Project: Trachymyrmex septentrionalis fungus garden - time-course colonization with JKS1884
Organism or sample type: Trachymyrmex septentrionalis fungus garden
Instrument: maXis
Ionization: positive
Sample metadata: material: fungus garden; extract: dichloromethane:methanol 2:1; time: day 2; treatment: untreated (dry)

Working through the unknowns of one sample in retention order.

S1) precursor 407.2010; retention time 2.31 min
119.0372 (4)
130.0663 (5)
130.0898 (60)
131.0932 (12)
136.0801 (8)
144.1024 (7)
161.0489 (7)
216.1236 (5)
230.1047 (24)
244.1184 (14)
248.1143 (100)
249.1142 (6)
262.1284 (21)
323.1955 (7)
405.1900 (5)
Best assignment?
Best ion formula, uncertain: C17H31N2O9+.

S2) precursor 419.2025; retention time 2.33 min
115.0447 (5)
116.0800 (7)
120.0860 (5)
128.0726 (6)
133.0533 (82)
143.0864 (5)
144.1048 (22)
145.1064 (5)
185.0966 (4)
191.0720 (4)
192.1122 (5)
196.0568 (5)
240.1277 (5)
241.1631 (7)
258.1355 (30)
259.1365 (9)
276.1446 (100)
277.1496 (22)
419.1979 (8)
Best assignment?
Tentative formulas, best first: C19H35N2O4S2+ (score 0.13, explains 79%).

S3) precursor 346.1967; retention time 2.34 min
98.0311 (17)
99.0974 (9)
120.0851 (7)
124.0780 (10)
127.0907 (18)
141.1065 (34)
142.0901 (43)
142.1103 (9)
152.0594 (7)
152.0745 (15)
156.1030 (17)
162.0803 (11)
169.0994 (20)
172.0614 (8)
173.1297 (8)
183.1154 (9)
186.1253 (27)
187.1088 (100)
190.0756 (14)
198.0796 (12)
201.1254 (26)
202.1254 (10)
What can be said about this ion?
Best ion formula, uncertain: C15H28N3O6+. This scan alone may not settle the call.
Ranked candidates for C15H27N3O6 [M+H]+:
- Val-Asp-Ile, CCC(C)C(NC(=O)C(CC(=O)O)NC(=O)C(N)C(C)C)C(=O)O: 0.10
- Leu-Asp-Val, CC(C)CC(N)C(=O)NC(CC(=O)O)C(=O)NC(C(=O)O)C(C)C: 0.06
- Asp-Val-Leu, CC(C)CC(NC(=O)C(NC(=O)C(N)CC(=O)O)C(C)C)C(=O)O: 0.05
- Asp-Val-Ile, CCC(C)C(NC(=O)C(NC(=O)C(N)CC(=O)O)C(C)C)C(=O)O: 0.04
- Val-Asp-Leu, CC(C)CC(NC(=O)C(CC(=O)O)NC(=O)C(N)C(C)C)C(=O)O: 0.03
- something else: 0.72

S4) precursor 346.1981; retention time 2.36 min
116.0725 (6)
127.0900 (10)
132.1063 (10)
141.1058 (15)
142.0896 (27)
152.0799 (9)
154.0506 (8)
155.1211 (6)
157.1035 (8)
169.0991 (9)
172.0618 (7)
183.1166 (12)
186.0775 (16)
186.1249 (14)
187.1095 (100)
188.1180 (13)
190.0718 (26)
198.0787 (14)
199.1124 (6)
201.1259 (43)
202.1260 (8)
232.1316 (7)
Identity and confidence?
Likely formula C15H27N3O6 ([M+H]+, ion C15H28N3O6+). This scan alone may not settle the call.

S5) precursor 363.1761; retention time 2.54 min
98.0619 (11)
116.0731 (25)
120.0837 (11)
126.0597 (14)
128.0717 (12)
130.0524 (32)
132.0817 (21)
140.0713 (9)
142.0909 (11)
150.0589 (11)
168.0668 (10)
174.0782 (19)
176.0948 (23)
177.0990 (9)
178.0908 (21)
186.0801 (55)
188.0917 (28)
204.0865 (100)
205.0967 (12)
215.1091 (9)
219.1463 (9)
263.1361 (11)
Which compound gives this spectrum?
Low-mass fragments fit 168.0668 C8H10NO3+, 132.0817 C9H10N+, 128.0717 C6H10NO2+.

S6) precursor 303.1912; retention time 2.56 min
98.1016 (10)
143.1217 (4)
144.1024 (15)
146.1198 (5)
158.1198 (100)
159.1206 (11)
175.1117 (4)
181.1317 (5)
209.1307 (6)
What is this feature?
Best ion formula, uncertain: C14H27N2O5+. This scan alone may not settle the call. Some main peaks are unassigned, so the spectrum may be mixed.

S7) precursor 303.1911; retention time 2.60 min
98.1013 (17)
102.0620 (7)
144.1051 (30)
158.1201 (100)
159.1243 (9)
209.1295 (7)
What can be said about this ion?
Best ion formula, uncertain: C14H27N2O5+. This scan alone may not settle the call. Some main peaks are unassigned, so the spectrum may be mixed.

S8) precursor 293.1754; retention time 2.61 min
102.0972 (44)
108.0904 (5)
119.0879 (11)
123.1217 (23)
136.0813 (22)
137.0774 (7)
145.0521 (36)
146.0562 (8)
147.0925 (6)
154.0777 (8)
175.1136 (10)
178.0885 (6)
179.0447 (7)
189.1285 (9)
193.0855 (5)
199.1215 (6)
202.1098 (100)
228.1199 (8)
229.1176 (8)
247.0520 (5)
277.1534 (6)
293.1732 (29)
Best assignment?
Best ion formula, uncertain: C17H25O4+. This scan alone may not settle the call. Some main peaks are unassigned, so the spectrum may be mixed.
